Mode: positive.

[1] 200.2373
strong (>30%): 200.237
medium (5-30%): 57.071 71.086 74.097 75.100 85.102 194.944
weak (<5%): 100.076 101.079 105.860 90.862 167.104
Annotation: The ion is C13H30N+. Class: Organonitrogen compounds. This scan alone may not settle the call. Retention time: 4.3 min.
Assigned peaks: 57.071 = C4H9+ (C9H21N lost); 71.086 = C5H11+ (C8H19N lost); 74.097 = C4H12N+ (C9H18 lost); 85.102 = C6H13+ (C7H17N lost); 200.237 = C13H30N+ precursor

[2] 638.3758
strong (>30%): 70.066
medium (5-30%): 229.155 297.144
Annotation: Fragments with one fitting formula: 70.066 C4H8N+. No confident formula. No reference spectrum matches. Retention time: 4.4 min.

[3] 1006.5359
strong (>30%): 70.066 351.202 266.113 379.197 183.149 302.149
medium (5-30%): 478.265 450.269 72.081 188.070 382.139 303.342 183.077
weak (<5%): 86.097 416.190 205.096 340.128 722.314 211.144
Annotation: Fragments with one fitting formula: 72.081 C4H10N+, 70.066 C4H8N+. No confident formula. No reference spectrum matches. Retention time: 3.8 min.

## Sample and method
Organisms in the study include: Botrytis cinerea, Bacillus subtilis
MS platform: Q Exactive HF
This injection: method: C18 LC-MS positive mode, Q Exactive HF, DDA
Study: Botrytis-Bacillus - Interaction
Accession: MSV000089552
